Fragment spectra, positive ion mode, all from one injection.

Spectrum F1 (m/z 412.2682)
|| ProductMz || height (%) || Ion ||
|| 67.054 || 13 || C5H7+ ||
|| 69.070 || 12 || C5H9+ ||
|| 81.070 || 13 || C6H9+ ||
|| 85.065 || 47 || C5H9O+ ||
|| 91.054 || 11 || C7H7+ ||
|| 95.086 || 14 || C7H11+ ||
|| 97.065 || 10 || C6H9O+ ||
|| 105.070 || 26 || C8H9+ ||
|| 107.086 || 11 || C8H11+ ||
|| 109.065 || 14 || C7H9O+ ||
|| 109.101 || 12 || C8H13+ ||
|| 113.060 || 26 || C6H9O2+ ||
|| 119.086 || 21 || C9H11+ ||
|| 121.101 || 13 ||  ||
|| 143.086 || 10 || C11H11+ ||
|| 145.101 || 13 || C11H13+ ||
|| 147.117 || 15 || C11H15+ ||
|| 159.117 || 14 || C12H15+ ||
|| 161.133 || 100 || C12H17+ ||
|| 182.118 || 12 || C10H16NO2+ ||
|| 189.128 || 22 || C13H17O+ ||
|| 214.108 || 17 || C10H16NO4+ ||
|| 243.174 || 13 ||  ||
|| 251.180 || 13 || C19H23+ ||
|| 253.195 || 36 || C19H25+ ||
|| 261.185 || 66 || C17H25O2+ ||
|| 267.175 || 12 || C19H23O+ ||
|| 268.178 || 12 ||  ||
|| 269.190 || 54 || C19H25O+ ||
|| 270.194 || 16 ||  ||
|| 271.206 || 25 || C19H27O+ ||
|| 297.220 || 10 ||  ||
|| 377.233 || 25 || C22H33O5+ (H2O + NH3 lost) ||
|| 393.277 || 16 ||  ||
|| 394.280 || 10 ||  ||
|| 395.297 || 11 ||  ||
-> Ion formula probably C22H38NO6+. A better scan would help confirm this. Confidence 0.85. RT = 5.6 min

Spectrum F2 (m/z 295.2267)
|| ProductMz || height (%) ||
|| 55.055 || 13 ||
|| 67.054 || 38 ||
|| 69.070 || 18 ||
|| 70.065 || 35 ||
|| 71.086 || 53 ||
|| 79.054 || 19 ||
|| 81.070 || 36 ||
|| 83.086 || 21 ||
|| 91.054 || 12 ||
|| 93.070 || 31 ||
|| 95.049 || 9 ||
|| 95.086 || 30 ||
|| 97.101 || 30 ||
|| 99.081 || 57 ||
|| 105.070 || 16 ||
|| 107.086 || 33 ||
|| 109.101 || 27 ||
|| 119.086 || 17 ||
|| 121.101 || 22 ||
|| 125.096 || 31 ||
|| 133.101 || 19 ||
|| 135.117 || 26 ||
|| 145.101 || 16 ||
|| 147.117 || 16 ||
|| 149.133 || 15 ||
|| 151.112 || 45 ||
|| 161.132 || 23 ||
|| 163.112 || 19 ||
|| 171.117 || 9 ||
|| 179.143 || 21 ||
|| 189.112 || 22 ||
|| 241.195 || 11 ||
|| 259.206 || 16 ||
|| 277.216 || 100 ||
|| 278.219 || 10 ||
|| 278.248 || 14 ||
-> Precursor loses H2O to 277.216, 2 H2O to 259.206, 3 H2O to 241.195. By mass alone: 163.112 C11H15O+, 161.132 C12H17+, 151.112 C10H15O+, 149.133 C11H17+, 147.117 C11H15+, 135.117 C10H15+, 133.101 C10H13+, 125.096 C8H13O+, 119.086 C9H11+, 109.101 C8H13+, 107.086 C8H11+, 105.070 C8H9+, 99.081 C6H11O+, 97.101 C7H13+, 95.086 C7H11+, 95.049 C6H7O+, 93.070 C7H9+, 91.054 C7H7+, 83.086 C6H11+, 81.070 C6H9+, 79.054 C6H7+, 71.086 C5H11+, 70.065 C4H8N+, 69.070 C5H9+, 67.054 C5H7+, 55.055 C4H7+. Commonly read as 70.065 (proline immonium), though other structures fit. RT = 5.5 min

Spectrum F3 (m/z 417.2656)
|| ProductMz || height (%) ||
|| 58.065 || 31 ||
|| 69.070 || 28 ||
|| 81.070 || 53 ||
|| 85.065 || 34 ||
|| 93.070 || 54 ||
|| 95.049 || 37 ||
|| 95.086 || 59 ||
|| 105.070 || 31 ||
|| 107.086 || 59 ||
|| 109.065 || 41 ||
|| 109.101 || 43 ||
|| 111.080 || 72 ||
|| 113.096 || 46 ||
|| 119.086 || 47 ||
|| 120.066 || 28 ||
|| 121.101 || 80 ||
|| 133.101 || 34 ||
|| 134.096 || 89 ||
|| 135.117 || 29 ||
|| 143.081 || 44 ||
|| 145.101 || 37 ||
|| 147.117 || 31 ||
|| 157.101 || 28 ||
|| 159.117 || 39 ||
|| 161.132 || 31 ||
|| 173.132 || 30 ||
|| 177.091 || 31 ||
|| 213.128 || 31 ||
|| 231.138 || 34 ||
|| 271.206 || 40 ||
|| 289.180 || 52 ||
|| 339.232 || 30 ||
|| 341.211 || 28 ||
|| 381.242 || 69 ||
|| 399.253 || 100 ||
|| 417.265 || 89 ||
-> By mass alone: 173.132 C13H17+, 161.132 C12H17+, 159.117 C12H15+, 157.101 C12H13+, 147.117 C11H15+, 145.101 C11H13+, 143.081 C6H11N2O2+, 135.117 C10H15+, 134.096 C9H12N+, 133.101 C10H13+, 120.066 C4H10NO3+, 119.086 C9H11+, 113.096 C7H13O+, 111.080 C7H11O+, 109.101 C8H13+, 109.065 C7H9O+, 107.086 C8H11+, 105.070 C8H9+, 95.086 C7H11+, 95.049 C6H7O+, 93.070 C7H9+, 85.065 C5H9O+, 81.070 C6H9+, 69.070 C5H9+, 58.065 C3H8N+. RT = 5.4 min

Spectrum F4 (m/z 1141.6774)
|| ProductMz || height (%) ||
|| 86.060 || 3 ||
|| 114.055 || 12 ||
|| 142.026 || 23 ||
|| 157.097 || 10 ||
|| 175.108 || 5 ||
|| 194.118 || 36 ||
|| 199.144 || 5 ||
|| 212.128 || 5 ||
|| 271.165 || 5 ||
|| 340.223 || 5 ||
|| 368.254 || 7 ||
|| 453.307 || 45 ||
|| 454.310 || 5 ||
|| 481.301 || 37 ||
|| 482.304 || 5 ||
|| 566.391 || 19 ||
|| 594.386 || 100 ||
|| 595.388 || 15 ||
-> By mass alone: 157.097 C7H13N2O2+, 114.055 C5H8NO2+. RT = 5.4 min

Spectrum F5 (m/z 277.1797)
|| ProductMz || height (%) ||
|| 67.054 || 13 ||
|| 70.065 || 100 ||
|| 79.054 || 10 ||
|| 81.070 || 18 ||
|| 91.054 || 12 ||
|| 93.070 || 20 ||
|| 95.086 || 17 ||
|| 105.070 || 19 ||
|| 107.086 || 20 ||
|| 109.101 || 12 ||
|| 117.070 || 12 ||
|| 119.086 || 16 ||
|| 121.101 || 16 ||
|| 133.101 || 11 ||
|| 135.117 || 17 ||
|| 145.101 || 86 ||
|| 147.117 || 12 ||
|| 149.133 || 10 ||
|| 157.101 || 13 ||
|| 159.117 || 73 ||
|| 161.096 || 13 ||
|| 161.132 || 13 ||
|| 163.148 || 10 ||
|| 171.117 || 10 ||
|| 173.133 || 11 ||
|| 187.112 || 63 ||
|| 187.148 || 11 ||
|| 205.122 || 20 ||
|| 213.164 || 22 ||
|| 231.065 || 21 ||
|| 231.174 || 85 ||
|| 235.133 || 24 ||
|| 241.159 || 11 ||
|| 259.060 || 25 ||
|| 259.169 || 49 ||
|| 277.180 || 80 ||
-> Precursor loses H2O to 259.169, C3H6 to 235.133, CH2O2 to 231.174, CH2O2 + H2O to 213.164. By mass alone: 173.133 C13H17+, 171.117 C13H15+, 163.148 C12H19+, 161.132 C12H17+, 159.117 C12H15+, 157.101 C12H13+, 149.133 C11H17+, 147.117 C11H15+, 145.101 C11H13+, 135.117 C10H15+, 133.101 C10H13+, 119.086 C9H11+, 117.070 C9H9+, 109.101 C8H13+, 107.086 C8H11+, 105.070 C8H9+, 95.086 C7H11+, 93.070 C7H9+, 91.054 C7H7+, 81.070 C6H9+, 79.054 C6H7+, 70.065 C4H8N+, 67.054 C5H7+. Commonly read as 70.065 (proline immonium), though other structures fit. RT = 5.7 min

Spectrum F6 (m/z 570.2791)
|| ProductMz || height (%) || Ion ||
|| 120.966 || 29 ||  ||
|| 164.008 || 28 || C2H8NNaO4P+ ||
|| 429.261 || 100 || C24H38NaO5+ ||
|| 430.264 || 14 ||  ||
|| 527.238 || 5 || C24H41NaO9P+ (C2H5N lost) ||
|| 570.279 || 16 || precursor ||
-> Likely AKML D, CC1CCCC=CCCCCCCCCC(O)C(O)C2OC2C(OP(=O)(O)OCCN)CC=CC(=O)O1 (C26H46NO9P, [M+Na]+). Confidence 0.73. RT = 5.4 min.
Structure candidates for C26H46NO9P [M+Na]+, most likely first: 73% AKML D, CC1CCCC=CCCCCCCCCC(O)C(O)C2OC2C(OP(=O)(O)OCCN)CC=CC(=O)O1 | 27% not listed

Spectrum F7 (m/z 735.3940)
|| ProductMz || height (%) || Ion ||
|| 85.028 || 11 || C4H5O2+ ||
|| 85.065 || 3 ||  ||
|| 97.028 || 8 || C5H5O2+ ||
|| 97.065 || 6 || C6H9O+ ||
|| 99.044 || 4 ||  ||
|| 103.039 || 13 || C4H7O3+ ||
|| 109.028 || 5 || C6H5O2+ ||
|| 113.060 || 4 || C6H9O2+ ||
|| 127.039 || 26 || C6H7O3+ ||
|| 145.050 || 13 || C6H9O4+ ||
|| 145.101 || 4 ||  ||
|| 163.060 || 4 ||  ||
|| 251.179 || 3 ||  ||
|| 269.190 || 100 || C19H25O+ ||
|| 270.193 || 12 ||  ||
|| 353.247 || 17 || C24H33O2+ ||
|| 393.279 || 5 || C27H37O2+ ||
|| 411.289 || 41 || C27H39O3+ ||
|| 412.293 || 7 ||  ||
|| 429.300 || 45 || C27H41O4+ ||
|| 430.303 || 9 ||  ||
-> C39H59O13+; most likely C39H58O13 as [M+H]+. No structure assigned. Confidence 0.87. RT = 5.4 min

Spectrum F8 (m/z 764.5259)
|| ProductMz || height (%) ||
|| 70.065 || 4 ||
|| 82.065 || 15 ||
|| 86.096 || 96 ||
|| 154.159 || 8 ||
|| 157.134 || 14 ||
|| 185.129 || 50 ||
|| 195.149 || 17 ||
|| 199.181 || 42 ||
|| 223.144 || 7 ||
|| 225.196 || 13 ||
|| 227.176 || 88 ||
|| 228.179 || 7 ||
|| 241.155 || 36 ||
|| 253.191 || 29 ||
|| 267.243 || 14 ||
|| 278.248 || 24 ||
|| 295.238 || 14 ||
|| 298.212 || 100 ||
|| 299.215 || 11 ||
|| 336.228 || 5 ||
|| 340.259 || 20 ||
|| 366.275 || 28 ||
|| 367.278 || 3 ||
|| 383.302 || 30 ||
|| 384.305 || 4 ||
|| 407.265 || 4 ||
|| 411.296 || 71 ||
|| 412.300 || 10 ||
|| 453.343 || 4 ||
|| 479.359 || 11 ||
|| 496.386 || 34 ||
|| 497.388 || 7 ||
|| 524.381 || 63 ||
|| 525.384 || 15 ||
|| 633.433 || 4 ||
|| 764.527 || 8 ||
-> By mass alone: 157.134 C8H17N2O+, 154.159 C10H20N+, 86.096 C5H12N+, 82.065 C5H8N+. Commonly read as 86.096 (leucine or isoleucine immonium), though other structures fit. RT = 5.3 min

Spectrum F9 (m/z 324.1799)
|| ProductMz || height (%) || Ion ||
|| 57.070 || 4 ||  ||
|| 58.065 || 7 || C3H8N+ ||
|| 59.049 || 12 || C3H7O+ ||
|| 62.060 || 27 || C2H8NO+ ||
|| 67.054 || 3 ||  ||
|| 69.070 || 7 || C5H9+ ||
|| 70.065 || 4 || C4H8N+ ||
|| 81.070 || 5 || C6H9+ ||
|| 95.086 || 6 || C7H11+ ||
|| 97.065 || 8 || C6H9O+ ||
|| 109.101 || 3 ||  ||
|| 156.102 || 5 || C8H14NO2+ ||
|| 166.122 || 4 ||  ||
|| 182.118 || 12 || C10H16NO2+ ||
|| 219.138 || 100 || C14H19O2+ ||
|| 220.141 || 8 ||  ||
|| 266.135 || 4 ||  ||
|| 306.207 || 3 ||  ||
-> Ion formula probably C17H26NO5+. Confidence 0.59. RT = 5.4 min

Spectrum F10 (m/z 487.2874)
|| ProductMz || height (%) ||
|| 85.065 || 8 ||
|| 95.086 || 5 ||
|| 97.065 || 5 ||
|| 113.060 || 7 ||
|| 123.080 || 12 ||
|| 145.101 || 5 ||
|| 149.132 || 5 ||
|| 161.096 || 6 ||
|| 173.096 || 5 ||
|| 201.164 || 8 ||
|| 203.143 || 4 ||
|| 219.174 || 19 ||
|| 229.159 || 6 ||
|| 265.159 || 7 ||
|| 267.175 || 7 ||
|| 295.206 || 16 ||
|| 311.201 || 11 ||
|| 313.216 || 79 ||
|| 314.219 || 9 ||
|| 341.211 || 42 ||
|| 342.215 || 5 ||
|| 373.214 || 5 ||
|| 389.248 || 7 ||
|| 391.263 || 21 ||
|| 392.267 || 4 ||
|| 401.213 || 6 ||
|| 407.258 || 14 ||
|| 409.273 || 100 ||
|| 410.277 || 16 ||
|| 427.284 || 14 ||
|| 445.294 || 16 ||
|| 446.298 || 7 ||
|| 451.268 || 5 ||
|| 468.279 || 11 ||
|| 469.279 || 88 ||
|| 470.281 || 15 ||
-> Tentative formulas, best first: C29H43O4S+ (score 0.43, explains 77%). By mass alone: 149.132 C11H17+, 145.101 C11H13+, 123.080 C8H11O+, 113.060 C6H9O2+, 97.065 C6H9O+, 85.065 C5H9O+. RT = 5.3 min

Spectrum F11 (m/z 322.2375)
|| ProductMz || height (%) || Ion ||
|| 62.060 || 21 ||  ||
|| 81.070 || 10 || C6H9+ ||
|| 91.054 || 11 || C7H7+ ||
|| 93.070 || 7 || C7H9+ ||
|| 95.086 || 15 || C7H11+ ||
|| 105.070 || 16 || C8H9+ ||
|| 107.086 || 12 || C8H11+ ||
|| 109.101 || 9 || C8H13+ ||
|| 117.070 || 8 || C9H9+ ||
|| 119.086 || 14 || C9H11+ ||
|| 121.101 || 11 ||  ||
|| 133.101 || 10 || C10H13+ ||
|| 145.101 || 76 || C11H13+ ||
|| 157.101 || 10 || C12H13+ ||
|| 159.117 || 65 || C12H15+ ||
|| 161.096 || 13 || C11H13O+ ||
|| 161.133 || 19 || C12H17+ ||
|| 163.112 || 8 || C11H15O+ ||
|| 171.117 || 7 || C13H15+ ||
|| 173.133 || 9 || C13H17+ ||
|| 185.133 || 45 ||  ||
|| 186.136 || 9 ||  ||
|| 187.112 || 66 ||  ||
|| 187.148 || 9 || C14H19+ ||
|| 189.164 || 11 || C14H21+ ||
|| 205.123 || 21 || C13H17O2+ ||
|| 213.164 || 18 || C16H21+ ||
|| 217.159 || 10 || C15H21O+ ||
|| 231.174 || 88 || C16H23O+ (C3H9NO2 lost) ||
|| 232.178 || 7 ||  ||
|| 241.159 || 9 || C17H21O+ (C2H11NO2 lost) ||
|| 259.169 || 52 || C17H23O2+ (C2H9NO lost) ||
|| 277.180 || 100 || C17H25O3+ (C2H7N lost) ||
|| 278.183 || 11 ||  ||
|| 280.264 || 12 ||  ||
|| 282.279 || 10 ||  ||
-> Ion formula probably C19H32NO3+. Confidence 0.81. RT = 5.6 min

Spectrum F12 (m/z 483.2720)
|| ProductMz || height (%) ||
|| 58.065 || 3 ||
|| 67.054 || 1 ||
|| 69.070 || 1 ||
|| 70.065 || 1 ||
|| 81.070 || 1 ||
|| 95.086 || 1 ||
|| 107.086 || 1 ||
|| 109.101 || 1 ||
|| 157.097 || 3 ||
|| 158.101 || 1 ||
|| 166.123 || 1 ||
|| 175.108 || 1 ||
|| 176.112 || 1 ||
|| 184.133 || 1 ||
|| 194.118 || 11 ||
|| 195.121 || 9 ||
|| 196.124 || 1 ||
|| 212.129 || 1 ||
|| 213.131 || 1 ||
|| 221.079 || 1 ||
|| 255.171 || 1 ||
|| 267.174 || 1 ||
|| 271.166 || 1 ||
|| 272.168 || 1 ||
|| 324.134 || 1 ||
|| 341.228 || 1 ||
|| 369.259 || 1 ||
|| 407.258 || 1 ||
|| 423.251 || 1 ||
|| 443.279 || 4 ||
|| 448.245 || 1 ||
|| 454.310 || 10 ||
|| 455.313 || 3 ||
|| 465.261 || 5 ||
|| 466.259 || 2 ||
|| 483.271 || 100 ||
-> Precursor loses H2O to 465.261. By mass alone: 166.123 C10H16NO+, 157.097 C7H13N2O2+, 109.101 C8H13+, 107.086 C8H11+, 95.086 C7H11+, 81.070 C6H9+, 70.065 C4H8N+, 69.070 C5H9+, 67.054 C5H7+, 58.065 C3H8N+. RT = 5.6 min

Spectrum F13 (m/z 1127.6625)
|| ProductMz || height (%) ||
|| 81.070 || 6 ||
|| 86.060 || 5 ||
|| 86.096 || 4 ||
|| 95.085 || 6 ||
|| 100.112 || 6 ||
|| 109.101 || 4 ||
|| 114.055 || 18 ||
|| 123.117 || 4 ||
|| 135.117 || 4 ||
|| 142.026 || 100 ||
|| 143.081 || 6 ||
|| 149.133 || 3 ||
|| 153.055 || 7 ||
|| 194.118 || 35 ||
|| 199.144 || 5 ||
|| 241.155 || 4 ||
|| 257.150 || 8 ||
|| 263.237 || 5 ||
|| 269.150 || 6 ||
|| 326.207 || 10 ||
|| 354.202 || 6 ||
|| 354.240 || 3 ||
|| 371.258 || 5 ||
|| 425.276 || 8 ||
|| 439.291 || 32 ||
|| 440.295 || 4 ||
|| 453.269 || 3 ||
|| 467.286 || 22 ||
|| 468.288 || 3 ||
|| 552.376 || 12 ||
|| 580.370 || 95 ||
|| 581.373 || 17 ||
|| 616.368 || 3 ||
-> By mass alone: 153.055 C8H9O3+, 143.081 C6H11N2O2+, 114.055 C5H8NO2+, 100.112 C6H14N+, 95.085 C7H11+, 81.070 C6H9+. RT = 5.5 min

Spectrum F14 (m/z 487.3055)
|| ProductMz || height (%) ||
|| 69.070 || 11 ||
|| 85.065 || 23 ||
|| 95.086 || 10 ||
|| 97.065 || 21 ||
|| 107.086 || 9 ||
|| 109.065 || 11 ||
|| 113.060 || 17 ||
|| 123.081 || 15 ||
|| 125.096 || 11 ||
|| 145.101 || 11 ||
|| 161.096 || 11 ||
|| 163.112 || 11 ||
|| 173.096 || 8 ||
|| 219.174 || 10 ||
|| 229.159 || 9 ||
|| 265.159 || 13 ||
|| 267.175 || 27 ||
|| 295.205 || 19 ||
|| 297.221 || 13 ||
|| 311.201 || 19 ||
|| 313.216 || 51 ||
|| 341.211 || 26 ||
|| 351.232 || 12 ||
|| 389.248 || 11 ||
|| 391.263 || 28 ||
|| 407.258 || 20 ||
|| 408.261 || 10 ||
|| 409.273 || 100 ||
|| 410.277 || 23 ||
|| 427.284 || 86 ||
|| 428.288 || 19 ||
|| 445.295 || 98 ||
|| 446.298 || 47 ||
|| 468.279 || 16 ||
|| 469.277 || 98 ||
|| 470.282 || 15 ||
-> Precursor loses C2H2O to 445.295, C2H4O2 to 427.284. By mass alone: 163.112 C11H15O+, 145.101 C11H13+, 125.096 C8H13O+, 123.081 C8H11O+, 113.060 C6H9O2+, 109.065 C7H9O+, 107.086 C8H11+, 97.065 C6H9O+, 95.086 C7H11+, 85.065 C5H9O+, 69.070 C5H9+. RT = 5.4 min

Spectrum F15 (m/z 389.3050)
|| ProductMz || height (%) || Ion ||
|| 67.054 || 26 || C5H7+ ||
|| 69.070 || 25 || C5H9+ ||
|| 81.070 || 89 || C6H9+ ||
|| 83.086 || 17 || C6H11+ ||
|| 93.070 || 33 || C7H9+ ||
|| 95.086 || 94 || C7H11+ ||
|| 105.070 || 24 || C8H9+ ||
|| 107.086 || 52 || C8H11+ ||
|| 109.028 || 17 || C6H5O2+ ||
|| 109.065 || 17 || C7H9O+ ||
|| 109.101 || 75 || C8H13+ ||
|| 119.086 || 34 || C9H11+ ||
|| 121.101 || 49 ||  ||
|| 123.117 || 54 || C9H15+ ||
|| 133.101 || 44 || C10H13+ ||
|| 135.117 || 55 || C10H15+ ||
|| 145.101 || 33 || C11H13+ ||
|| 147.117 || 31 || C11H15+ ||
|| 149.133 || 32 || C11H17+ ||
|| 157.101 || 20 || C12H13+ ||
|| 159.117 || 37 || C12H15+ ||
|| 161.096 || 28 || C11H13O+ ||
|| 161.133 || 25 || C12H17+ ||
|| 163.148 || 22 || C12H19+ ||
|| 171.117 || 22 || C13H15+ ||
|| 173.132 || 26 || C13H17+ ||
|| 185.133 || 20 || C14H17+ ||
|| 187.148 || 19 || C14H19+ ||
|| 189.164 || 17 || C14H21+ ||
|| 199.148 || 19 || C15H19+ ||
|| 211.060 || 100 ||  ||
|| 323.273 || 18 || C24H35+ (CH6O3 lost) ||
|| 353.284 || 65 || C25H37O+ (2 H2O lost) ||
|| 357.097 || 32 ||  ||
|| 371.296 || 75 ||  ||
|| 389.302 || 28 || precursor ||
-> C25H41O3+; most likely C25H40O3 as [M+H]+. No structure assigned. Confidence 0.75. RT = 5.3 min

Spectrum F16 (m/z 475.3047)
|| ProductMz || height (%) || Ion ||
|| 55.055 || 19 || C4H7+ ||
|| 59.049 || 29 || C3H7O+ ||
|| 69.070 || 9 || C5H9+ ||
|| 71.049 || 6 || C4H7O+ ||
|| 81.070 || 27 || C6H9+ ||
|| 83.086 || 56 || C6H11+ ||
|| 93.070 || 6 || C7H9+ ||
|| 95.086 || 11 || C7H11+ ||
|| 107.086 || 8 || C8H11+ ||
|| 109.065 || 12 || C7H9O+ ||
|| 109.101 || 7 || C8H13+ ||
|| 121.101 || 7 ||  ||
|| 123.117 || 43 || C9H15+ ||
|| 127.075 || 48 || C7H11O2+ ||
|| 135.117 || 6 || C10H15+ ||
|| 159.117 || 7 || C12H15+ ||
|| 161.096 || 11 || C11H13O+ ||
|| 161.132 || 6 || C12H17+ ||
|| 163.112 || 6 || C11H15O+ ||
|| 177.127 || 6 || C12H17O+ ||
|| 187.075 || 8 || C12H11O2+ ||
|| 189.091 || 15 || C12H13O2+ ||
|| 191.107 || 32 || C12H15O2+ ||
|| 215.143 || 14 || C15H19O+ ||
|| 217.122 || 8 || C14H17O2+ ||
|| 243.138 || 8 || C16H19O2+ ||
|| 285.221 || 19 || C20H29O+ ||
|| 304.264 || 25 ||  ||
|| 313.216 || 100 || C21H29O2+ ||
|| 314.220 || 12 ||  ||
|| 331.227 || 48 || C21H31O3+ ||
|| 379.227 || 7 || C25H31O3+ (C3H12O3 lost) ||
|| 397.237 || 9 || C25H33O4+ (C3H10O2 lost) ||
|| 439.285 || 7 || C28H39O4+ (2 H2O lost) ||
|| 457.300 || 8 ||  ||
|| 475.309 || 8 || precursor ||
-> C28H43O6+; most likely C28H42O6 as [M+H]+. No structure assigned. Confidence 0.75. RT = 5.6 min

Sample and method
Source: Alternaria
Acquired on: Q Exactive
Time: 3 weeks
Extract: ethyl acetate
Method: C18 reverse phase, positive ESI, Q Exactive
Material: fungal culture extract
Project: Chemical and Genetic Fungal Diversity
Accession: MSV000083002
